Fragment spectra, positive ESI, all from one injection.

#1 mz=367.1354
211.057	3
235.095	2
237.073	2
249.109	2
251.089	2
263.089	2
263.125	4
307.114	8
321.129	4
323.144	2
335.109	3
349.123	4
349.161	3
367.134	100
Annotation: Ion C16H24NaO8+, likely [M+Na]+ of C16H24O8; structure open. Confidence 0.85. Retention 4.4 min.
Peak assignments: 367.134 = C16H24NaO8+ precursor | 335.109 = C15H20NaO7+ | 321.129 = C15H22NaO6+ | 307.114 = C14H20NaO6+ | 263.125 = C13H20NaO4+ | 263.089 = C12H16NaO5+ | 251.089 = C11H16NaO5+ | 249.109 = C12H18NaO4+ | 237.073 = C10H14NaO5+ | 211.057 = C8H12NaO5+

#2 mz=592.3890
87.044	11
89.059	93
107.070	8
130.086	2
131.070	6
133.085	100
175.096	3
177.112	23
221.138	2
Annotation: Ion C26H58NO13+, likely [M+NH4]+ of C26H54O13; structure open. Likely class: Organooxygen compounds. Confidence 0.77. Retention 4.0 min.
Peak assignments: 177.112 = C8H17O4+ | 133.085 = C6H13O3+ | 131.070 = C6H11O3+ | 107.070 = C4H11O3+ | 89.059 = C4H9O2+ | 87.044 = C4H7O2+
Possible structures for C26H54O13 [M+NH4]+ (probability): CCOCCOCCOCCOCCOCCOCCOCCOCCOCCOCCOCCOCCO (0.43) | OCCOCCOCCOCCOCCOCCCCOCCOCCOCCOCCOCCOCCO (0.05) | none of these (0.52)

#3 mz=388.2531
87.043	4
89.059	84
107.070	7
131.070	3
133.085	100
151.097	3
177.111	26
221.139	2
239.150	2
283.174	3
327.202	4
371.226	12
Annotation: [M+NH4]+ of C16H34O9, probably Octaethylene glycol, OCCOCCOCCOCCOCCOCCOCCOCCO. Likely class: Organooxygen compounds. Confidence 0.89. Retention 3.1 min.
Peak assignments: 371.226 = C16H35O9+ | 177.111 = C8H17O4+ (piece *CCOCCOCCOCCO) | 133.085 = C6H13O3+ (piece *CCOCCOCCO) | 107.070 = C4H11O3+ (piece *OCCOCCO) | 89.059 = C4H9O2+ (piece *CCOCCO) | 87.043 = C4H7O2+
Possible structures for C16H34O9 [M+NH4]+ (probability): Octaethylene glycol, OCCOCCOCCOCCOCCOCCOCCOCCO (0.89) | none of these (0.11)

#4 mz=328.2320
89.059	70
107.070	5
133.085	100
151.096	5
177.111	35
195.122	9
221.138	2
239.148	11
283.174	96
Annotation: Tentatively CCOCCOCCOCCOCCOCCOCCO (C14H30O7, [M+NH4]+). Likely class: Organooxygen compounds. Confidence 0.63. Retention 2.6 min.
Peak assignments: 283.174 = C12H27O7+ | 239.148 = C10H23O6+ | 195.122 = C8H19O5+ | 177.111 = C8H17O4+ | 151.096 = C6H15O4+ | 133.085 = C6H13O3+ | 107.070 = C4H11O3+ | 89.059 = C4H9O2+
Possible structures for C14H30O7 [M+NH4]+ (probability): CCOCCOCCOCCOCCOCCOCCO (0.63) | none of these (0.37)

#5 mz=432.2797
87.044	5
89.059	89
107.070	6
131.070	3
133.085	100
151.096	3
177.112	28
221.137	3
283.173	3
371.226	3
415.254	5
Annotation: [M+NH4]+ of C18H38O10, probably Nonaethylene glycol, OCCOCCOCCOCCOCCOCCOCCOCCOCCO. Likely class: Organooxygen compounds. Confidence 0.88. Retention 3.4 min.
Peak assignments: 177.112 = C8H17O4+ (piece *CCOCCOCCOCCO) | 133.085 = C6H13O3+ (piece *CCOCCOCCO) | 107.070 = C4H11O3+ (piece *OCCOCCO) | 89.059 = C4H9O2+ (piece *CCOCCO) | 87.044 = C4H7O2+
Possible structures for C18H38O10 [M+NH4]+ (probability): Nonaethylene glycol, OCCOCCOCCOCCOCCOCCOCCOCCOCCO (0.88) | none of these (0.12)

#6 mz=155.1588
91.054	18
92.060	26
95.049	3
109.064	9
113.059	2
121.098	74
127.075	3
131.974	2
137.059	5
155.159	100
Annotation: No annotation. Retention 2.4 min.

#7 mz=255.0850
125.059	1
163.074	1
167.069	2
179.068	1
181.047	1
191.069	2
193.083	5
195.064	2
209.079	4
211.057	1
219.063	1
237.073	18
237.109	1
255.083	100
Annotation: Tentative composition C10H16NaO6+. Confidence 0.77. Retention 2.3 min.
Peak assignments: 255.083 = C10H16NaO6+ precursor | 237.073 = C10H14NaO5+ | 211.057 = C8H12NaO5+ | 195.064 = C10H11O4+ | 193.083 = C9H14NaO3+ | 181.047 = C7H10NaO4+ | 179.068 = C8H12NaO3+ | 167.069 = C9H11O3+ | 163.074 = C10H11O2+ | 125.059 = C7H9O2+

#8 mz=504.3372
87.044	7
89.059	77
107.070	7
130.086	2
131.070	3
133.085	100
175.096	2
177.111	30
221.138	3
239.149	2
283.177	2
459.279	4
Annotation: Tentatively CCOCCOCCOCCOCCOCCOCCOCCOCCOCCOCCO (C22H46O11, [M+NH4]+). Likely class: Organooxygen compounds. Confidence 0.64. Retention 3.6 min.
Peak assignments: 459.279 = C20H43O11+ | 177.111 = C8H17O4+ | 133.085 = C6H13O3+ | 107.070 = C4H11O3+ | 89.059 = C4H9O2+ | 87.044 = C4H7O2+
Possible structures for C22H46O11 [M+NH4]+ (probability): CCOCCOCCOCCOCCOCCOCCOCCOCCOCCOCCO (0.64) | OCCOCCOCCOCCOCCCCOCCOCCOCCOCCOCCO (0.03) | none of these (0.33)

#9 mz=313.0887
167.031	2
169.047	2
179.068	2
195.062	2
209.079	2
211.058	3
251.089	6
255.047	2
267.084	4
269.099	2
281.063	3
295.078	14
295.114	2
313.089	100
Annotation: Ion C12H18NaO8+, likely [M+Na]+ of C12H18O8; structure open. Confidence 0.79. Retention 2.4 min.
Peak assignments: 313.089 = C12H18NaO8+ precursor | 295.078 = C12H16NaO7+ | 281.063 = C11H14NaO7+ | 269.099 = C11H18NaO6+ | 255.047 = C9H12NaO7+ | 251.089 = C11H16NaO5+ | 211.058 = C8H12NaO5+ | 209.079 = C9H14NaO4+ | 195.062 = C8H12NaO4+ | 169.047 = C6H10NaO4+ | 167.031 = C6H8NaO4+

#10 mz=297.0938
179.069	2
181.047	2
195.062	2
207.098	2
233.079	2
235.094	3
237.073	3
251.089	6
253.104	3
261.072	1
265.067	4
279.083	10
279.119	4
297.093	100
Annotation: Ion C12H18NaO7+, likely [M+Na]+ of C12H18O7; structure open. Confidence 0.84. Retention 3.1 min.
Peak assignments: 297.093 = C12H18NaO7+ precursor | 279.083 = C12H16NaO6+ | 265.067 = C11H14NaO6+ | 253.104 = C11H18NaO5+ | 251.089 = C11H16NaO5+ | 237.073 = C10H14NaO5+ | 235.094 = C11H16NaO4+ | 207.098 = C10H16NaO3+ | 195.062 = C8H12NaO4+ | 181.047 = C7H10NaO4+ | 179.069 = C10H11O3+

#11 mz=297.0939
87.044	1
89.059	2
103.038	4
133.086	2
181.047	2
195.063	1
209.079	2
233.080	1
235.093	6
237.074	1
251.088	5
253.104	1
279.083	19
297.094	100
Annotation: Ion C12H18NaO7+, likely [M+Na]+ of C12H18O7; structure open. Confidence 0.89. Retention 2.5 min.
Peak assignments: 297.094 = C12H18NaO7+ precursor | 279.083 = C12H16NaO6+ | 253.104 = C11H18NaO5+ | 251.088 = C11H16NaO5+ | 237.074 = C12H13O5+ | 235.093 = C11H16NaO4+ | 209.079 = C9H14NaO4+ | 195.063 = C8H12NaO4+ | 181.047 = C7H10NaO4+ | 133.086 = C6H13O3+ | 103.038 = C4H7O3+ | 89.059 = C4H9O2+ | 87.044 = C4H7O2+

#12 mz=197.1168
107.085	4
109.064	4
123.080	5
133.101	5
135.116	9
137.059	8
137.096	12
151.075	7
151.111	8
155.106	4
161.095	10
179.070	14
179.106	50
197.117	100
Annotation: Likely Loliolide, CC1(C)CC(O)CC2(C)OC(=O)C=C12 or a close isomer (C11H16O3, [M+H]+). Likely class: Benzofurans. Confidence 0.82. Retention 4.0 min.
Peak assignments: 197.117 = C11H17O3+ precursor | 179.106 = C11H15O2+ | 161.095 = C11H13O+ | 155.106 = C9H15O2+ | 151.111 = C10H15O+ | 151.075 = C9H11O2+ | 137.096 = C9H13O+ | 137.059 = C8H9O2+ | 135.116 = C10H15+ | 133.101 = C10H13+ | 123.080 = C8H11O+ | 109.064 = C7H9O+ | 107.085 = C8H11+
Possible structures for C11H16O3 [M+H]+ (probability): Loliolide, CC1(C)CC(O)CC2(C)OC(=O)C=C12 (0.42) | none of these (0.58)

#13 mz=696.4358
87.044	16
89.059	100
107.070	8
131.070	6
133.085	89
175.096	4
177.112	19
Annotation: [M+NH4]+ of C30H62O16, probably HO-PEG15-OH, OCCOCCOCCOCCOCCOCCOCCOCCOCCOCCOCCOCCOCCOCCOCCO. Likely class: Organooxygen compounds. Confidence 0.89. Retention 4.4 min.
Peak assignments: 177.112 = C8H17O4+ (piece *CCOCCOCCOCCO) | 133.085 = C6H13O3+ (piece *CCOCCOCCO) | 131.070 = C6H11O3+ | 107.070 = C4H11O3+ (piece *OCCOCCO) | 89.059 = C4H9O2+ (piece *CCOCCO) | 87.044 = C4H7O2+
Possible structures for C30H62O16 [M+NH4]+ (probability): HO-PEG15-OH, OCCOCCOCCOCCOCCOCCOCCOCCOCCOCCOCCOCCOCCOCCOCCO (0.89) | none of these (0.11)

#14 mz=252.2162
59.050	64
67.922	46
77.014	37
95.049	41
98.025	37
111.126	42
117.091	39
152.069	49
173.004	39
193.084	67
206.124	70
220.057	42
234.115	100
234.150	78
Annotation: Tentative composition C12H30NO4+. A better scan would help confirm this. Retention 4.1 min.

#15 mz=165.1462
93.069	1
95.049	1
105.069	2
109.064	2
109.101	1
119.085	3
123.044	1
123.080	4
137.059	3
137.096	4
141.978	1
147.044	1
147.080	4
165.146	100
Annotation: Tentative composition C11H18N+. The selected precursor is its M+1 isotope peak. Retention 3.1 min.

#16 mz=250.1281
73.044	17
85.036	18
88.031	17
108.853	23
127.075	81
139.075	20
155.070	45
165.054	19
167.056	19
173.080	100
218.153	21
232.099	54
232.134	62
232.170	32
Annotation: Ion C10H20NO6+, likely [M+NH4]+ of C10H16O6; structure open. A better scan would help confirm this. Confidence 0.86. Retention 3.6 min.
Peak assignments: 173.080 = C8H13O4+ | 165.054 = C9H9O3+ | 155.070 = C8H11O3+ | 139.075 = C8H11O2+ | 127.075 = C7H11O2+ | 88.031 = C7H4+•
Possible structures for C10H16O6 [M+NH4]+ (probability): 2-(2-acetyloxypropyl)-3-methylbutanedioic acid, CC(=O)OC(C)CC(C(=O)O)C(C)C(=O)O (0.10) | none of these (0.90)

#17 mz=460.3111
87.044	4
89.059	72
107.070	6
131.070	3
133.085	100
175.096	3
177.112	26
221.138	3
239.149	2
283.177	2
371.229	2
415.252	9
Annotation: Tentatively PEG-10EO, CCOCCOCCOCCOCCOCCOCCOCCOCCOCCO (C20H42O10, [M+NH4]+). Likely class: Organooxygen compounds. Confidence 0.54. Retention 3.4 min.
Peak assignments: 415.252 = C18H39O10+ | 177.112 = C8H17O4+ | 133.085 = C6H13O3+ | 107.070 = C4H11O3+ | 89.059 = C4H9O2+ | 87.044 = C4H7O2+
Possible structures for C20H42O10 [M+NH4]+ (probability): PEG-10EO, CCOCCOCCOCCOCCOCCOCCOCCOCCOCCO (0.54) | none of these (0.46)

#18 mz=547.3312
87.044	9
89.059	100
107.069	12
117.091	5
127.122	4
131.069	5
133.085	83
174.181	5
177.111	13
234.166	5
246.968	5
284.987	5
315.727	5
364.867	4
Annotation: [M+H]+ of C24H50O13, probably dodecaethylene glycol, OCCOCCOCCOCCOCCOCCOCCOCCOCCOCCOCCOCCO. Likely class: Organooxygen compounds. Confidence 0.83. Retention 4.0 min.
Peak assignments: 177.111 = C8H17O4+ (piece *CCOCCOCCOCCO) | 133.085 = C6H13O3+ (piece *CCOCCOCCO) | 131.069 = C6H11O3+ | 117.091 = C6H13O2+ | 107.069 = C4H11O3+ (piece *OCCOCCO) | 89.059 = C4H9O2+ (piece *CCOCCO) | 87.044 = C4H7O2+
Possible structures for C24H50O13 [M+H]+ (probability): dodecaethylene glycol, OCCOCCOCCOCCOCCOCCOCCOCCOCCOCCOCCOCCO (0.83) | none of these (0.17)

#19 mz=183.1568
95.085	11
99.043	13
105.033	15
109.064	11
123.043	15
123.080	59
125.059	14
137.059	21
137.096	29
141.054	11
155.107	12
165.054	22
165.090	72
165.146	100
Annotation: Precursor loses H2O to 165.146. Retention 3.1 min.

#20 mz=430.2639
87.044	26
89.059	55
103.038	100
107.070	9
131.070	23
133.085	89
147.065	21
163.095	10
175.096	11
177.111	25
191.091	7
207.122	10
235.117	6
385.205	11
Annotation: Tentatively CCOC(=O)COCCOCCOCCOCCOCCOCCOCCO (C18H36O10, [M+NH4]+). Likely class: Carboxylic acids and derivatives. Confidence 0.69. Retention 3.3 min.
Peak assignments: 385.205 = C16H33O10+ | 235.117 = C10H19O6+ | 207.122 = C9H19O5+ | 191.091 = C8H15O5+ | 177.111 = C8H17O4+ | 175.096 = C8H15O4+ | 163.095 = C7H15O4+ | 147.065 = C6H11O4+ | 133.085 = C6H13O3+ | 131.070 = C6H11O3+ | 107.070 = C4H11O3+ | 103.038 = C4H7O3+ | 89.059 = C4H9O2+ | 87.044 = C4H7O2+
Possible structures for C18H36O10 [M+NH4]+ (probability): CCOC(=O)COCCOCCOCCOCCOCCOCCOCCO (0.69) | COC(=O)CCOCCOCCOCCOCCOCCOCCOCCO (0.05) | none of these (0.26)

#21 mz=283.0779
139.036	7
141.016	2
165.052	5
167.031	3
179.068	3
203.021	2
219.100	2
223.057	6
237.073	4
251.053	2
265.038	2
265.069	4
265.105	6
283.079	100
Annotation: Ion C11H16NaO7+, likely [M+Na]+ of C11H16O7; structure open. Confidence 0.86. Retention 2.8 min.
Peak assignments: 283.079 = C11H16NaO7+ precursor | 223.057 = C9H12NaO5+ | 179.068 = C8H12NaO3+ | 167.031 = C6H8NaO4+ | 165.052 = C7H10NaO3+ | 141.016 = C4H6NaO4+ | 139.036 = C5H8NaO3+

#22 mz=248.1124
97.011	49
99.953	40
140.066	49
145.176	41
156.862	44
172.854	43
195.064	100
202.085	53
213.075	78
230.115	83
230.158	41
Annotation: Tentative composition C10H18NO6+. Retention 2.2 min.

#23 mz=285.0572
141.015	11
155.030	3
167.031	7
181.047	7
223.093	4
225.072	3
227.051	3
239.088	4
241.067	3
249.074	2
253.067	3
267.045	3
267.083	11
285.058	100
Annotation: The ion is C10H14NaO8+. Confidence 0.94. Retention 2.3 min.
Peak assignments: 285.058 = C10H14NaO8+ precursor | 241.067 = C9H14NaO6+ | 227.051 = C8H12NaO6+ | 181.047 = C7H10NaO4+ | 167.031 = C6H8NaO4+ | 155.030 = C5H8NaO4+ | 141.015 = C4H6NaO4+

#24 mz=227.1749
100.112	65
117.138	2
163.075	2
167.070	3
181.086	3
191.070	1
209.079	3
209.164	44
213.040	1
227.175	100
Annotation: Tentatively 1,8-diazacyclotetradecane-2,7-dione, O=C1CCCCC(=O)NCCCCCCN1 (C12H22N2O2, [M+H]+). Confidence 0.63. Retention 2.4 min.
Peak assignments: 227.175 = C12H23N2O2+ precursor | 209.164 = C12H21N2O+ | 100.112 = C6H14N+
Possible structures for C12H22N2O2 [M+H]+ (probability): 1,8-diazacyclotetradecane-2,7-dione, O=C1CCCCC(=O)NCCCCCCN1 (0.63) | none of these (0.37)

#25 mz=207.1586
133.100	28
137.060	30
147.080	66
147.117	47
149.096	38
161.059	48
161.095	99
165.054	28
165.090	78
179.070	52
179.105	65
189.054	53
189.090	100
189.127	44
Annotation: The ion is C10H23O4+. A better scan would help confirm this. Retention 4.2 min.

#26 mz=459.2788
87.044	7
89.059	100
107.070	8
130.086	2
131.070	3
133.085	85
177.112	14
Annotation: [M+H]+ of C20H42O11, probably decaethylene glycol, OCCOCCOCCOCCOCCOCCOCCOCCOCCOCCO. Likely class: Organooxygen compounds. Confidence 0.72. Retention 3.7 min.
Peak assignments: 177.112 = C8H17O4+ (piece *CCOCCOCCOCCO) | 133.085 = C6H13O3+ (piece *CCOCCOCCO) | 107.070 = C4H11O3+ (piece *OCCOCCO) | 89.059 = C4H9O2+ (piece *CCOCCO) | 87.044 = C4H7O2+
Possible structures for C20H42O11 [M+H]+ (probability): decaethylene glycol, OCCOCCOCCOCCOCCOCCOCCOCCOCCOCCO (0.72) | none of these (0.28)

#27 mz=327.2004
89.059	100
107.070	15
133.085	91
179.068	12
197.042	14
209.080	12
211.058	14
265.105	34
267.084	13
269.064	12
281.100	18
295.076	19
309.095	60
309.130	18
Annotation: Tentatively heptaethylene glycol, OCCOCCOCCOCCOCCOCCOCCO (C14H30O8, [M+H]+). Retention 3.0 min.

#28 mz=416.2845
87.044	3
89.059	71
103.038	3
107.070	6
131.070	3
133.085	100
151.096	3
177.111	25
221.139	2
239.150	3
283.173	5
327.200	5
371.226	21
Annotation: Ion C18H42NO9+, likely [M+NH4]+ of C18H38O9; structure open. Likely class: Organooxygen compounds. Confidence 0.83. Retention 3.2 min.
Peak assignments: 371.226 = C16H35O9+ | 327.200 = C14H31O8+ | 177.111 = C8H17O4+ | 133.085 = C6H13O3+ | 107.070 = C4H11O3+ | 89.059 = C4H9O2+
Possible structures for C18H38O9 [M+NH4]+ (probability): 3,6,9,12,15,18,21,24-octaoxahexacosan-1-ol, CCOCCOCCOCCOCCOCCOCCOCCOCCO (0.41) | none of these (0.59)

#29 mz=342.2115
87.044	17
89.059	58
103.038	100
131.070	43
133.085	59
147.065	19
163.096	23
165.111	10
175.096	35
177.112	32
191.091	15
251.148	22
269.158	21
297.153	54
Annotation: [M+NH4]+ of C14H28O8; a weak lead is CCOC(=O)COCCOCCOCCOCCOCCO or something close to it. Confidence 0.51. Retention 2.7 min.
Peak assignments: 297.153 = C12H25O8+ | 269.158 = C11H25O7+ | 251.148 = C11H23O6+ | 177.112 = C8H17O4+ | 175.096 = C8H15O4+ | 165.111 = C7H17O4+ | 163.096 = C7H15O4+ | 147.065 = C6H11O4+ | 133.085 = C6H13O3+ | 131.070 = C6H11O3+ | 103.038 = C4H7O3+ | 89.059 = C4H9O2+ | 87.044 = C4H7O2+
Possible structures for C14H28O8 [M+NH4]+ (probability): CCOC(=O)COCCOCCOCCOCCOCCO (0.42) | none of these (0.58)

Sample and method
Source given for the study: environmental samples
MS platform: LTQ Orbitrap Elite
Material: sea spray aerosol on filter
Dataset: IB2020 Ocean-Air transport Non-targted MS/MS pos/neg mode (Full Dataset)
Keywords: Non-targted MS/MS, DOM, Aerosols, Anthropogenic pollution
